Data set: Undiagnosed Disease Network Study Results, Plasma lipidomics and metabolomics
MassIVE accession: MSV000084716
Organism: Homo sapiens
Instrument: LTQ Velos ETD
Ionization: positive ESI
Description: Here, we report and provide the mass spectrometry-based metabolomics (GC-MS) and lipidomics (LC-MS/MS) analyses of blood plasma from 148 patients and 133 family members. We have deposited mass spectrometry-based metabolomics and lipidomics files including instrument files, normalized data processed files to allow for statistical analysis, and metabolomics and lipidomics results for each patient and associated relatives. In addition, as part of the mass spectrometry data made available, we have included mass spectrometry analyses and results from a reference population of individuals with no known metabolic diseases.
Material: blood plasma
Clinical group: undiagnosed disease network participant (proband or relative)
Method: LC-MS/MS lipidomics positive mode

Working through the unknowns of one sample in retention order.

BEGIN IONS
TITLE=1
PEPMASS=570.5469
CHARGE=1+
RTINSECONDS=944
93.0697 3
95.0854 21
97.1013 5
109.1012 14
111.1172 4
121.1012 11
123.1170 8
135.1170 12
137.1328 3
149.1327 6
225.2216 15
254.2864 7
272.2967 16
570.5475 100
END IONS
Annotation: Small ions: 135.1170 C10H15+, 123.1170 C9H15+, 121.1012 C9H13+, 109.1012 C8H13+, 95.0854 C7H11+. Formula: undetermined. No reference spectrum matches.

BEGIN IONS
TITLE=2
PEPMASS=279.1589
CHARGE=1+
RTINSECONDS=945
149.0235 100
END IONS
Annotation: Ion C16H23O4+, likely [M+H]+ of C16H22O4; structure open. Class: Benzene and substituted derivatives. A better scan would help confirm this.
Chance of each structure for C16H22O4 [M+H]+: Dibutyl phthalate, CCCCOC(=O)c1ccccc1C(=O)OCCCC 25%; Diisobutyl phthalate, CC(C)COC(=O)c1ccccc1C(=O)OCC(C)C 5%; Octyl hydrogen phthalate, CCCCCCCCOC(=O)c1ccccc1C(=O)O 4%; not listed 66%

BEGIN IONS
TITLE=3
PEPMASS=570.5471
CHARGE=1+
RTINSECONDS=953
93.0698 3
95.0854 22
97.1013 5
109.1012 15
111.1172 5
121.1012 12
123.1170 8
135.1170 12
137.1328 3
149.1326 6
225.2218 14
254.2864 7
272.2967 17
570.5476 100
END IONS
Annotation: Small ions: 135.1170 C10H15+, 123.1170 C9H15+, 121.1012 C9H13+, 109.1012 C8H13+, 95.0854 C7H11+. Formula: undetermined. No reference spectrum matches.

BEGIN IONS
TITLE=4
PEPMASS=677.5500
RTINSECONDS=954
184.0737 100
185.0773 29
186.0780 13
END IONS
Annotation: Tentative composition C37H76N2O6P+. The selected precursor is its M+2 isotope peak.

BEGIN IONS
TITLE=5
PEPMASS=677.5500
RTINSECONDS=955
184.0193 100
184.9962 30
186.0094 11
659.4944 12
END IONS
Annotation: Tentative composition C37H76N2O6P+. The selected precursor is its M+2 isotope peak.

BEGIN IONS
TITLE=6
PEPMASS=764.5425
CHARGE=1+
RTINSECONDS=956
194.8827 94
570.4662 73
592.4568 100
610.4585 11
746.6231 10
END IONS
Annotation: Tentative composition C40H79NO10P+. A better scan would help confirm this.

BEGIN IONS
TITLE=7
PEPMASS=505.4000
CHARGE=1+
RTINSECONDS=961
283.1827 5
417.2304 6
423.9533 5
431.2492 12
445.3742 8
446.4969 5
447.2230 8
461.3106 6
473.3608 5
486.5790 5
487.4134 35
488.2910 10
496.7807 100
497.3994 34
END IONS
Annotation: Tentative composition C30H53N2O4+. A better scan would help confirm this. Much of the strong signal is not assigned to this ion.

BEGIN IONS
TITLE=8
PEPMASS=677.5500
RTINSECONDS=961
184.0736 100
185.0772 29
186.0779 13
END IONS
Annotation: Tentative composition C37H76N2O6P+. The selected precursor is its M+2 isotope peak.

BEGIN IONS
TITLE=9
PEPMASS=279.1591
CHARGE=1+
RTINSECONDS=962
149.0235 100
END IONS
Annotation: Tentatively Dibutyl phthalate, CCCCOC(=O)c1ccccc1C(=O)OCCCC or a related isomer (C16H22O4, [M+H]+). Class: Benzene and substituted derivatives.
Chance of each structure for C16H22O4 [M+H]+: Dibutyl phthalate, CCCCOC(=O)c1ccccc1C(=O)OCCCC 52%; Diisobutyl phthalate, CC(C)COC(=O)c1ccccc1C(=O)OCC(C)C 7%; MEHP, CCCCC(CC)COC(=O)c1ccccc1C(=O)O 5%; not listed 36%

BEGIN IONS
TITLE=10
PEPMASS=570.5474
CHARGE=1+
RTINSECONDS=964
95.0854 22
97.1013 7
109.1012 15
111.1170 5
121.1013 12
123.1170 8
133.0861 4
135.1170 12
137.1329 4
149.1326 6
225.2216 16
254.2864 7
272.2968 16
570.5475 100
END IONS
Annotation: Small ions: 135.1170 C10H15+, 123.1170 C9H15+, 121.1013 C9H13+, 109.1012 C8H13+, 95.0854 C7H11+. Formula: undetermined. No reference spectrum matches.

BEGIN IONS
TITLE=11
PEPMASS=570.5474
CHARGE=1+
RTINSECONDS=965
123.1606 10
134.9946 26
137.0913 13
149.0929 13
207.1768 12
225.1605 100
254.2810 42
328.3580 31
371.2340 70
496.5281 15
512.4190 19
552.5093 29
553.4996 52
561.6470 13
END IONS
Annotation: Formula: undetermined. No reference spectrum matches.

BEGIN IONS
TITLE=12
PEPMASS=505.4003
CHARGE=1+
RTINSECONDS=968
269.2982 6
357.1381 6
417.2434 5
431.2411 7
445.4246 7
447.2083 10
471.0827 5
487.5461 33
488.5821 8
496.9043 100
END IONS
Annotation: Tentative composition C30H53N2O4+. A better scan would help confirm this. Much of the strong signal is not assigned to this ion.

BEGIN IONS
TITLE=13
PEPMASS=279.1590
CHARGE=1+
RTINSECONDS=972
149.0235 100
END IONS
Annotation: Ion C16H23O4+, likely [M+H]+ of C16H22O4; structure open. Class: Benzene and substituted derivatives.
Chance of each structure for C16H22O4 [M+H]+: Dibutyl phthalate, CCCCOC(=O)c1ccccc1C(=O)OCCCC 32%; Octyl hydrogen phthalate, CCCCCCCCOC(=O)c1ccccc1C(=O)O 6%; Diisobutyl phthalate, CC(C)COC(=O)c1ccccc1C(=O)OCC(C)C 5%; not listed 57%

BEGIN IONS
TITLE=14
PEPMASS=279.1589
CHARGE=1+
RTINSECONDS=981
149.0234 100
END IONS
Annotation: Ion C16H23O4+, likely [M+H]+ of C16H22O4; structure open. Class: Benzene and substituted derivatives.
Chance of each structure for C16H22O4 [M+H]+: Dibutyl phthalate, CCCCOC(=O)c1ccccc1C(=O)OCCCC 27%; Diisobutyl phthalate, CC(C)COC(=O)c1ccccc1C(=O)OCC(C)C 7%; Octyl hydrogen phthalate, CCCCCCCCOC(=O)c1ccccc1C(=O)O 6%; MEHP, CCCCC(CC)COC(=O)c1ccccc1C(=O)O 5%; not listed 55%

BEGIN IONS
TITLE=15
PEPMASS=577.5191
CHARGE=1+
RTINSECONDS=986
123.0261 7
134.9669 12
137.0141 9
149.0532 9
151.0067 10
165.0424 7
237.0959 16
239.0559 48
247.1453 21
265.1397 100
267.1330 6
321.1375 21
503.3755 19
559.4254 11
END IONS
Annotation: Ion formula C37H69O4+; adduct and structure open. A better scan would help confirm this. Much of the strong signal is not assigned to this ion.

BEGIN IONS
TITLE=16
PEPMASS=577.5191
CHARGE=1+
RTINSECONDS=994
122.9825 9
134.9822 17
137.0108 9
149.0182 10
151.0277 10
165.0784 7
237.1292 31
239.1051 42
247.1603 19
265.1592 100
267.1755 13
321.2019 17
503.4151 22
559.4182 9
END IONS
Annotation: Ion formula C37H69O4+; adduct and structure open. A better scan would help confirm this.

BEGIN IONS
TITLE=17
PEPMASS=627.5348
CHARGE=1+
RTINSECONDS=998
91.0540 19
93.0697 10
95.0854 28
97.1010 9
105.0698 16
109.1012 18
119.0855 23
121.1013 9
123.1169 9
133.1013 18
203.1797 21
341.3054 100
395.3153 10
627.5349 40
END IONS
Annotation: Assigned ions: 341.3054 C21H41O3+, 203.1797 C15H23+, 119.0855 C9H11+, 95.0854 C7H11+. Tentative composition C41H71O4+.

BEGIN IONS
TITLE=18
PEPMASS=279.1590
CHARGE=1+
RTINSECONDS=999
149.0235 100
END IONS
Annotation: Ion C16H23O4+, likely [M+H]+ of C16H22O4; structure open. Class: Benzene and substituted derivatives. A better scan would help confirm this.
Chance of each structure for C16H22O4 [M+H]+: Dibutyl phthalate, CCCCOC(=O)c1ccccc1C(=O)OCCCC 25%; Diisobutyl phthalate, CC(C)COC(=O)c1ccccc1C(=O)OCC(C)C 5%; Octyl hydrogen phthalate, CCCCCCCCOC(=O)c1ccccc1C(=O)O 4%; not listed 66%

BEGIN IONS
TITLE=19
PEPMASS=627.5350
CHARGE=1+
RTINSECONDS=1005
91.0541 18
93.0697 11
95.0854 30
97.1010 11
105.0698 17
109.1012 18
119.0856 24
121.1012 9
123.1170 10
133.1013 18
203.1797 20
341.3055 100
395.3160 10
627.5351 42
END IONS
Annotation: Assigned ions: 341.3055 C21H41O3+, 203.1797 C15H23+, 119.0856 C9H11+, 95.0854 C7H11+. Tentative composition C41H71O4+.

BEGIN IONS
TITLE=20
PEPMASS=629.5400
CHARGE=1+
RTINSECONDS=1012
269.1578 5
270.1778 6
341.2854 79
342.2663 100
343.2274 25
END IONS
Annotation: Tentative composition C41H71O4+. The selected precursor is its M+2 isotope peak.

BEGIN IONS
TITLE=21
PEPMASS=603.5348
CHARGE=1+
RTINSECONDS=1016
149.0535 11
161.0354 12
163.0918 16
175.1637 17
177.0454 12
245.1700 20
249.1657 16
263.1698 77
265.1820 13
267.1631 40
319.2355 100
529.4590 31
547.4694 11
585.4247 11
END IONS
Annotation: Ion formula C39H71O4+; adduct and structure open. A better scan would help confirm this. Much of the strong signal is not assigned to this ion.

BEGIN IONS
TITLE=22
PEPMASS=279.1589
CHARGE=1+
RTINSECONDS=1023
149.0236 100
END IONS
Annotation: Ion C16H23O4+, likely [M+H]+ of C16H22O4; structure open. Class: Benzene and substituted derivatives. A better scan would help confirm this.
Chance of each structure for C16H22O4 [M+H]+: Diisobutyl phthalate, CC(C)COC(=O)c1ccccc1C(=O)OCC(C)C 26%; Dibutyl phthalate, CCCCOC(=O)c1ccccc1C(=O)OCCCC 6%; Octyl hydrogen phthalate, CCCCCCCCOC(=O)c1ccccc1C(=O)O 4%; not listed 64%

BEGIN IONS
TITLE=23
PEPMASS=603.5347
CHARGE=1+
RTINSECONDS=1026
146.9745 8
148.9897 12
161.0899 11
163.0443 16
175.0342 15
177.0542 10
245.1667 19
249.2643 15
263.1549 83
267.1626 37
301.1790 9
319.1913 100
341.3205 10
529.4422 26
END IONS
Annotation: Tentative composition C39H71O4+. Much of the strong signal is not assigned to this ion.

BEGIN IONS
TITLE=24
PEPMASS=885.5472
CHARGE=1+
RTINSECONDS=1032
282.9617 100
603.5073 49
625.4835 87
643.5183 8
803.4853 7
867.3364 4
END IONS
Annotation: Ion C45H83NaO13P+, likely [M+Na]+ of C45H83O13P; structure open. Class: Glycerophospholipids. A better scan would help confirm this.

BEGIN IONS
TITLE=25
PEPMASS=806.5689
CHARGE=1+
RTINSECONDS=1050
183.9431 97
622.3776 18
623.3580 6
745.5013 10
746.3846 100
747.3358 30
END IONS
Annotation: Tentative composition C46H81NO8P+. A better scan would help confirm this. Much of the strong signal is not assigned to this ion.

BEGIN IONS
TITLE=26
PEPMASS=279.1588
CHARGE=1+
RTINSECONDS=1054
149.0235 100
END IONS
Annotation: Ion C16H23O4+, likely [M+H]+ of C16H22O4; structure open. Class: Benzene and substituted derivatives.
Chance of each structure for C16H22O4 [M+H]+: Dibutyl phthalate, CCCCOC(=O)c1ccccc1C(=O)OCCCC 27%; Diisobutyl phthalate, CC(C)COC(=O)c1ccccc1C(=O)OCC(C)C 6%; Octyl hydrogen phthalate, CCCCCCCCOC(=O)c1ccccc1C(=O)O 5%; not listed 62%

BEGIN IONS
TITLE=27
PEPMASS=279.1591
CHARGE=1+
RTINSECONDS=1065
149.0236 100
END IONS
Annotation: Ion C16H23O4+, likely [M+H]+ of C16H22O4; structure open. Class: Benzene and substituted derivatives.
Chance of each structure for C16H22O4 [M+H]+: Dibutyl phthalate, CCCCOC(=O)c1ccccc1C(=O)OCCCC 27%; Diisobutyl phthalate, CC(C)COC(=O)c1ccccc1C(=O)OCC(C)C 6%; Octyl hydrogen phthalate, CCCCCCCCOC(=O)c1ccccc1C(=O)O 4%; not listed 63%

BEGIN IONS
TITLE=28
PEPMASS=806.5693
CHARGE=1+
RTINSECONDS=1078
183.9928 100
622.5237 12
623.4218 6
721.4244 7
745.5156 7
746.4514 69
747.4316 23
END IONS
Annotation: Ion formula C46H81NO8P+; adduct and structure open. A better scan would help confirm this.

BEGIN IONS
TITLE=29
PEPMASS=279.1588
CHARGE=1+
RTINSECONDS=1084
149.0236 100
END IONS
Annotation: Ion C16H23O4+, likely [M+H]+ of C16H22O4; structure open. Class: Benzene and substituted derivatives. A better scan would help confirm this.
Chance of each structure for C16H22O4 [M+H]+: Dibutyl phthalate, CCCCOC(=O)c1ccccc1C(=O)OCCCC 25%; Diisobutyl phthalate, CC(C)COC(=O)c1ccccc1C(=O)OCC(C)C 6%; Octyl hydrogen phthalate, CCCCCCCCOC(=O)c1ccccc1C(=O)O 6%; not listed 63%
